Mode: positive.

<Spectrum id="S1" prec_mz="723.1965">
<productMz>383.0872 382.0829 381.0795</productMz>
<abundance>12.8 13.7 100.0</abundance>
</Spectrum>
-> Best ion formula, uncertain: C27H40NaO21+. This ion alone may not settle the call. Retention 0.2 min.

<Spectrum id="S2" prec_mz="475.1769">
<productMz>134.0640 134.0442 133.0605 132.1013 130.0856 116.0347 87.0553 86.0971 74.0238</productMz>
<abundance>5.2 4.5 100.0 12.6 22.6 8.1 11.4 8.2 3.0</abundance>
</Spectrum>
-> Small ions: 116.0347 C4H6NO3+, 87.0553 C3H7N2O+. Retention 0.3 min.

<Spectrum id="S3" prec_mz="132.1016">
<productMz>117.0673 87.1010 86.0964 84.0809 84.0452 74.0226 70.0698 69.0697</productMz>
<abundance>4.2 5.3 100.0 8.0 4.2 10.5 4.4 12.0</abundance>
<assignment>"" "" "C5H12N+ loss of CH2O2" "C5H10N+ loss of CH4O2" "" "C2H4NO2+ loss of C4H10" "" "C5H9+ loss of CH5NO2"</assignment>
</Spectrum>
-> [M+H]+ of C6H13NO2; a weak lead is Leucine, CC(C)CC(N)C(=O)O or something close to it. Retention 0.3 min.
Structure candidates for C6H13NO2 [M+H]+, most likely first: Leucine, CC(C)CC(N)C(=O)O 0.62; Isoleucine, CCC(C)C(N)C(=O)O 0.05; none of these 0.33

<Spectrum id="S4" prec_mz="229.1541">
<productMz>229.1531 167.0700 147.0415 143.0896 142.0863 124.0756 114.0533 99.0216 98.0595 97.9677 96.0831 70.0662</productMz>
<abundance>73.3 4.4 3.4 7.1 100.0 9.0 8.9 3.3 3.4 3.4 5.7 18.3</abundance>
<assignment>"precursor" "" "" "" "C7H12NO2+ loss of C4H9NO" "C7H10NO+" "" "" "" "" "" ""</assignment>
</Spectrum>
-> Composition C11H21N2O3+; not identified further. A better scan would help confirm this. Retention 0.4 min.
Structure candidates, most likely first: Tmap, CC(C(=O)N1CCCC1C(=O)[O-])[N+](C)(C)C as [M]+ 0.30; C[N+](C)(C)CCC(=O)N1CCCC1C(=O)O as [M]+ (in silico) 0.03; none of these 0.67

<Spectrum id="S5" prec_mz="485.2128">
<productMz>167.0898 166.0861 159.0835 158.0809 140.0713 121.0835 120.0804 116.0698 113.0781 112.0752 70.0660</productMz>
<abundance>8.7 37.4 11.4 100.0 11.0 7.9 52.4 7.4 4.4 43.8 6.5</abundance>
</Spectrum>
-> Small ions: 158.0809 C7H12NO3+, 120.0804 C8H10N+, 116.0698 C5H10NO2+. Often a marker: 120.0804 (phenylalanine immonium); isomers are possible. Retention 0.5 min.

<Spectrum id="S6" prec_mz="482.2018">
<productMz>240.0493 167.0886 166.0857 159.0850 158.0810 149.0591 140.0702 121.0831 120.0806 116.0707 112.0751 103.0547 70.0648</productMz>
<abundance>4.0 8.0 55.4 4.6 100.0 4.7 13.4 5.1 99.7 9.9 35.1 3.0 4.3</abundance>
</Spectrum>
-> Small ions: 158.0810 C7H12NO3+, 140.0702 C7H10NO2+, 120.0806 C8H10N+, 116.0707 C5H10NO2+. Often a marker: 120.0806 (phenylalanine immonium); isomers are possible. Retention 0.5 min.

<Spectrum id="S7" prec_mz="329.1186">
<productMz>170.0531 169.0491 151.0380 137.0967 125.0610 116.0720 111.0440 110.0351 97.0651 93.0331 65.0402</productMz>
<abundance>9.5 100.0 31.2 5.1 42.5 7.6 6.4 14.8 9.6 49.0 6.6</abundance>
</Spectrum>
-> Ranked ion formulas (unconfirmed): C19H18FO4+ 0.70. If C19H18FO4+: assigned ions: 169.0491 C8H9O4+, 151.0380 C8H7O3+, 125.0610 C4H10FO3+, 97.0651 C6H9O+, 93.0331 C6H5O+, 65.0402 C2H6FO+. Retention 0.8 min.

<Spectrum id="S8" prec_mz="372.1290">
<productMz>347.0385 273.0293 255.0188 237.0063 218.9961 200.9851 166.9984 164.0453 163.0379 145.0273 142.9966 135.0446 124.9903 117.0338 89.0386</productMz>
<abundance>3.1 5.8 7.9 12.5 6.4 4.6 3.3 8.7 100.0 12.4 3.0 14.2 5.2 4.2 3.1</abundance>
<assignment>"" "" "" "" "" "" "" "" "C9H7O3+" "C9H5O2+" "" "C8H7O2+" "" "C8H5O+" ""</assignment>
</Spectrum>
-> [M+NH4]+ of C16H18O9; a weak lead is Chlorogenic Acid, O=C(C=Cc1ccc(O)c(O)c1)OC1CC(O)(C(=O)O)CC(O)C1O or something close to it. This ion alone may not settle the call. Retention 0.9 min.

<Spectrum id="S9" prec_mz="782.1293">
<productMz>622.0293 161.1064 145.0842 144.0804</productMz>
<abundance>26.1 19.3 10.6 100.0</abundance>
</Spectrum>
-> Small ions: 161.1064 C10H13N2+, 144.0804 C10H10N+. Retention 1.3 min.

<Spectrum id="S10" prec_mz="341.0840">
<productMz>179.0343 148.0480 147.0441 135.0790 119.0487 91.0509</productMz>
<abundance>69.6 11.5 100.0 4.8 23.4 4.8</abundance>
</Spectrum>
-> No annotation. Retention 1.5 min.

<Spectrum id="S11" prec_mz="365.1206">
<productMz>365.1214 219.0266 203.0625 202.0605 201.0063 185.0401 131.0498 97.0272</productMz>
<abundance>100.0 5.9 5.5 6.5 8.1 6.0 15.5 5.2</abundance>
<assignment>"precursor" "C9H8NaO5+" "" "C10H11NaO3+•" "" "" "C9H7O+" "C5H5O2+"</assignment>
</Spectrum>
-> Likely coniferin, COc1cc(C=CCO)ccc1OC1OC(CO)C(O)C(O)C1O or a close isomer (C16H22O8, [M+Na]+). Retention 1.9 min.
Structure candidates for C16H22O8 [M+Na]+, most likely first: coniferin, COc1cc(C=CCO)ccc1OC1OC(CO)C(O)C(O)C1O 0.48; COc1cc(CC=COC2OC(CO)C(O)C(O)C2O)ccc1O 0.04; none of these 0.48

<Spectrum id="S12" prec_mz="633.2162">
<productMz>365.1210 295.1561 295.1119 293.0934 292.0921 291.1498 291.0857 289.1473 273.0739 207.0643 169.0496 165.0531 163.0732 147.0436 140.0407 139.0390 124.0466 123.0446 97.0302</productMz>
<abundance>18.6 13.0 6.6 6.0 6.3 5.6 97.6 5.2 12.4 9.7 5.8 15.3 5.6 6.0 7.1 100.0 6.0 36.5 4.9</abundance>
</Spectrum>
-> Small ions: 139.0390 C7H7O3+. Retention 2.0 min.

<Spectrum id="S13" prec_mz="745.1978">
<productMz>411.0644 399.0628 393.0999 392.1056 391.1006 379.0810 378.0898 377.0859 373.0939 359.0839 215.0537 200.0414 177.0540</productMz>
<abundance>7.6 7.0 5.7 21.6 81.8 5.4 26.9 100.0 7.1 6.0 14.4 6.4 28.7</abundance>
<assignment>"" "" "C13H22NaO12+" "" "" "C21H15O7+" "" "C18H17O9+" "C10H22NaO13+" "" "C9H11O6+" "" "C10H9O3+"</assignment>
</Spectrum>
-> Ion C33H38NaO18+, likely [M+Na]+ of C33H38O18; structure open. Retention 2.6 min.

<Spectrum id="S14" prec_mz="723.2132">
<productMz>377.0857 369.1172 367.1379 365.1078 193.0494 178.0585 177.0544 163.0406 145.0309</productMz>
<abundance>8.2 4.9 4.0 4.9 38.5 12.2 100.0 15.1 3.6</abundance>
<assignment>"C18H17O9+" "C17H21O9+" "C18H23O8+" "C14H21O11+" "C10H9O4+" "" "C10H9O3+" "" ""</assignment>
</Spectrum>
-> Best ion formula, uncertain: C33H39O18+. Retention 2.6 min.

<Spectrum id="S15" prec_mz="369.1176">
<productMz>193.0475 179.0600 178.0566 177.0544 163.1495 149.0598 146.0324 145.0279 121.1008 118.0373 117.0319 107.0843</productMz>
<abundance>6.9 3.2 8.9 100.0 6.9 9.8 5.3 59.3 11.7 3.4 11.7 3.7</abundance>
<assignment>"" "" "" "C10H9O3+" "" "C9H9O2+" "" "C9H5O2+" "C9H13+" "" "" ""</assignment>
</Spectrum>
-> [M+H]+ of C17H20O9; a weak lead is 3-O-Feruloylquinic acid, COc1cc(C=CC(=O)OC2CC(O)(C(=O)O)CC(O)C2O)ccc1O or something close to it. This ion alone may not settle the call. Retention 2.7 min.

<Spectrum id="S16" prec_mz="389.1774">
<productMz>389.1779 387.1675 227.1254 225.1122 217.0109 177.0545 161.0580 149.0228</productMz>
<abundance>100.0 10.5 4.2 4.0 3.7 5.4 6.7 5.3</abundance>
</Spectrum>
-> Best ion formula, uncertain: C16H30NaO9+. A better scan would help confirm this. Retention 2.8 min.

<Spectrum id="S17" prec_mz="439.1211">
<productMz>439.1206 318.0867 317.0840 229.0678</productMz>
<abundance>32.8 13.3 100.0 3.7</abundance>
<assignment>"precursor" "" "C11H18NaO9+" ""</assignment>
</Spectrum>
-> [M+Na]+ of C18H24O11; a weak lead is O=C(OC1OC(COC2OCC(O)C(O)C2O)C(O)C(O)C1O)c1ccccc1 or something close to it. Likely class: Organooxygen compounds. Retention 2.9 min.
Structure candidates for C18H24O11 [M+Na]+, most likely first: O=C(OC1OC(COC2OCC(O)C(O)C2O)C(O)C(O)C1O)c1ccccc1 0.31; Paeonicluside, O=Cc1ccccc1OC1OC(COC2OCC(O)C(O)C2O)C(O)C(O)C1O 0.05; O=C(OC1OC(COC2OCC(O)(CO)C2O)C(O)C(O)C1O)c1ccccc1 (in silico) 0.04; none of these 0.60

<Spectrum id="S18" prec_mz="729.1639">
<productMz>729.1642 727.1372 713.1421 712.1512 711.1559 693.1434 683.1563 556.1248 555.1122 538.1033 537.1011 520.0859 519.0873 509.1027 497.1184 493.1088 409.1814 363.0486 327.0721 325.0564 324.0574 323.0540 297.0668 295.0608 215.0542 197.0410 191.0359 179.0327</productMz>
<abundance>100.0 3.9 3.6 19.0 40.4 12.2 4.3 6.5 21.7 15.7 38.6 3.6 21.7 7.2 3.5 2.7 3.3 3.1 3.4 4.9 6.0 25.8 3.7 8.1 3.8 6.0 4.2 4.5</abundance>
<assignment>"precursor" "" "" "" "" "" "C31H32NaO16+ loss of CH2O2" "" "" "" "" "" "C25H20NaO11+" "C24H22NaO11+" "C27H22NaO8+" "C24H22NaO10+" "" "C20H11O7+" "" "" "" "C18H11O6+" "" "C17H11O5+" "C9H11O6+" "C7H10NaO5+" "" "C9H7O4+"</assignment>
</Spectrum>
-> Best ion formula, uncertain: C32H34NaO18+. Retention 3.2 min.
Structure candidates for C32H34O18 [M+Na]+, most likely first: O=C(OC1CC(O)(C(=O)O)CC(O)C1O)C1=Cc2cc(O)c(O)cc2C(c2ccc(O)c(O)c2)C1C(=O)OC1CC(O)(C(=O)O)CC(O)C1O 0.14; O=C(C=Cc1cc(O)c2c(c1)C(C(=O)OC1CC(O)(C(=O)O)CC(O)C1O)C(c1ccc(O)c(O)c1)O2)OC1CC(O)(C(=O)O)CC(O)C1O 0.07; O=C(C=Cc1cc(O)c2c(c1)C(c1ccc(O)c(O)c1)C(C(=O)OC1CC(O)(C(=O)O)CC(O)C1O)O2)OC1CC(O)(C(=O)O)CC(O)C1O 0.05; O=C(C=Cc1cc(O)c(O)c(-c2cc(C=CC(=O)OC3CC(O)(C(=O)O)CC(O)C3O)cc(O)c2O)c1)OC1CC(O)(C(=O)O)CC(O)C1O 0.04; O=C(C=Cc1ccc(O)c2c1C(C(=O)OC1CC(O)(C(=O)O)CC(O)C1O)C(c1ccc(O)c(O)c1)O2)OC1CC(O)(C(=O)O)CC(O)C1O 0.03; none of these 0.67

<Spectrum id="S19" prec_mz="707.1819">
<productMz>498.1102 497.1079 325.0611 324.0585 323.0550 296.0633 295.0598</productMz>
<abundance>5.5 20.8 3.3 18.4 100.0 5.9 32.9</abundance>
<assignment>"" "C25H21O11+" "" "" "C18H11O6+" "" "C17H11O5+"</assignment>
</Spectrum>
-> Ion C32H35O18+, likely [M+H]+ of C32H34O18; structure open. Retention 3.2 min.
Structure candidates for C32H34O18 [M+H]+, most likely first: O=C(C=Cc1cc(O)c2c(c1)C(C(=O)OC1CC(O)(C(=O)O)CC(O)C1O)C(c1ccc(O)c(O)c1)O2)OC1CC(O)(C(=O)O)CC(O)C1O 0.15; O=C(OC1CC(O)(C(=O)O)CC(O)C1O)C1=Cc2cc(O)c(O)cc2C(c2ccc(O)c(O)c2)C1C(=O)OC1CC(O)(C(=O)O)CC(O)C1O 0.14; O=C(C=Cc1cc(O)c(O)c(-c2cc(C=CC(=O)OC3CC(O)(C(=O)O)CC(O)C3O)cc(O)c2O)c1)OC1CC(O)(C(=O)O)CC(O)C1O 0.09; O=C(C=Cc1ccc(O)c2c1C(C(=O)OC1CC(O)(C(=O)O)CC(O)C1O)C(c1ccc(O)c(O)c1)O2)OC1CC(O)(C(=O)O)CC(O)C1O 0.07; O=C(C=Cc1cc(O)c(O)cc1-c1cc(O)c(O)cc1C=CC(=O)OC1CC(O)(C(=O)O)CC(O)C1O)OC1CC(O)(C(=O)O)CC(O)C1O 0.07; none of these 0.48

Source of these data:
Source given for the study: food metagenome
Instrument: maXis
Method: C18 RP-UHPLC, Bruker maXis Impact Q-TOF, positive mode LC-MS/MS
Extract: ethanol
Material: food and beverage
Data set: Global Foodomics dataset 3500
